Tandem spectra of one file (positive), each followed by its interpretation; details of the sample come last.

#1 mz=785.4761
> 30 %: 155.0109 [C3H8O5P+], 393.2411 [C19H38O6P+] | 10–30 %: 239.2365, 437.2005 | ≤ 10 %: 95.0874, 293.1784, 394.2405, 449.2051
ID: Ion formula probably C38H75O12P2+. This ion alone may not settle the call. RT 475 s.

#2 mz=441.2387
> 30 %: 176.9937 [C3H7NaO5P+], 441.2387 [precursor] | 10–30 %: 289.2514 [C18H34NaO+], 319.1931, 337.2089, 341.1752 | ≤ 10 %: 135.1168 [C10H15+], 167.0999, 187.1543, 261.1400, 377.3483
ID: [M+Na]+ of C21H39O6P; a weak lead is CPA(18:1(9Z)/0:0), CCCCCCCCC=CCCCCCCCC(=O)OCC1COP(=O)(O)O1 or something close to it. A better scan would help confirm this. RT 486 s.
Ranked candidates for C21H39O6P [M+Na]+: CPA(18:1(9Z)/0:0), CCCCCCCCC=CCCCCCCCC(=O)OCC1COP(=O)(O)O1 (53%) | something else (47%)

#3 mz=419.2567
> 30 %: 98.9848 [H4O4P+], 155.0110 [C3H8O5P+] | 10–30 %: 121.1021 [C9H13+], 135.1178 [C10H15+] | ≤ 10 %: 69.0718, 81.0701 [C6H9+], 93.0716, 95.0859 [C7H11+], 97.0650 [C6H9O+], 97.1019 [C7H13+], 107.0867, 109.1015 [C8H13+], 111.0824, 125.0971, 133.0874, 136.1223, 149.1325 [C11H17+], 151.1473, 156.0149, 157.0136, 163.1489 [C12H19+], 247.2435 [C18H31+], 265.2548 [C18H33O+], 266.2569
ID: [M+H]+ of C21H39O6P; a weak lead is CPA(18:1(9Z)/0:0), CCCCCCCCC=CCCCCCCCC(=O)OCC1COP(=O)(O)O1 or something close to it. Class: Glycerophospholipids. RT 487 s.

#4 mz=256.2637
> 30 %: 256.2639 [precursor] | 10–30 %: 88.0766 [C4H10NO+], 102.0918 [C5H12NO+] | ≤ 10 %: 74.0600 [C3H8NO+], 83.0873, 93.0724, 116.1074 [C6H14NO+], 144.1377, 172.1714
ID: Likely Palmitamide, CCCCCCCCCCCCCCCC(N)=O or a close isomer (C16H33NO, [M+H]+). Class: Fatty Acyls. RT 498 s.
Ranked candidates for C16H33NO [M+H]+: Palmitamide, CCCCCCCCCCCCCCCC(N)=O (74%) | something else (26%)

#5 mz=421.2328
> 30 %: 349.2129 [C15H35NaO5P+ (C3H4O2 lost)] | 10–30 %: 350.2140, 421.2322 [precursor] | ≤ 10 %: 135.0859, 155.0125, 351.2206
ID: Likely formula C18H39O7P ([M+Na]+, ion C18H39NaO7P+). RT 522 s.
Ranked candidates for C18H39O7P [M+Na]+: Tri(butoxyethyl)phosphate, CCCCOCCOP(=O)(OCCOCCCC)OCCOCCCC (18%) | 2-[2-(2-dodecoxyethoxy)ethoxy]ethyl dihydrogen phosphate, CCCCCCCCCCCCOCCOCCOCCOP(=O)(O)O (3%) | something else (79%)

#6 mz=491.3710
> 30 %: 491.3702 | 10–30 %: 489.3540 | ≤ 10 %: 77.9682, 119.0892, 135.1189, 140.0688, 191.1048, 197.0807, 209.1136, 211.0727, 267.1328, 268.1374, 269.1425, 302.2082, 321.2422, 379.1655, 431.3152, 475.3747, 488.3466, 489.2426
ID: Ion formula probably C28H52NaO5+. This ion alone may not settle the call. RT 532 s.

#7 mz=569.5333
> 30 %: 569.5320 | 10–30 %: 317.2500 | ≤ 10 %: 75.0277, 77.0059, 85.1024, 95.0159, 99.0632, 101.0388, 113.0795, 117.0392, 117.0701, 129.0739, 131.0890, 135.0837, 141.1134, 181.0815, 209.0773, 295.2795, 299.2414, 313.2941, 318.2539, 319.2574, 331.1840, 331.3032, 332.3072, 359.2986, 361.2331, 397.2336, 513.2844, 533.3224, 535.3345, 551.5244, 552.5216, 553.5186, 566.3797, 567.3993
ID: Losses from the precursor: H2O to 551.5244. By mass alone: 141.1134 C6H13N4+, 117.0701 C9H9+, 101.0388 C8H5+. RT 532 s.

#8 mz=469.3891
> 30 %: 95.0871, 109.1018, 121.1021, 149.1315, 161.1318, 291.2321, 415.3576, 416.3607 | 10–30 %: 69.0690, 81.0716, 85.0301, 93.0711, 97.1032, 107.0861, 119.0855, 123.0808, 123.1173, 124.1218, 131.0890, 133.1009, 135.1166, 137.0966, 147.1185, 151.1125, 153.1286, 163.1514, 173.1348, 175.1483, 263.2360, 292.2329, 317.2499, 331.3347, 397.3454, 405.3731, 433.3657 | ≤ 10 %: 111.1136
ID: Ion formula probably C28H53O5+. A better scan would help confirm this. RT 534 s.

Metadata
Species: Homo sapiens
Instrument: maXis
Sample metadata: extract: ethanol-water (9:1); method: C18 reverse phase, positive ESI, Bruker maXis Impact HD; clinical group: depression; material: blood plasma
Data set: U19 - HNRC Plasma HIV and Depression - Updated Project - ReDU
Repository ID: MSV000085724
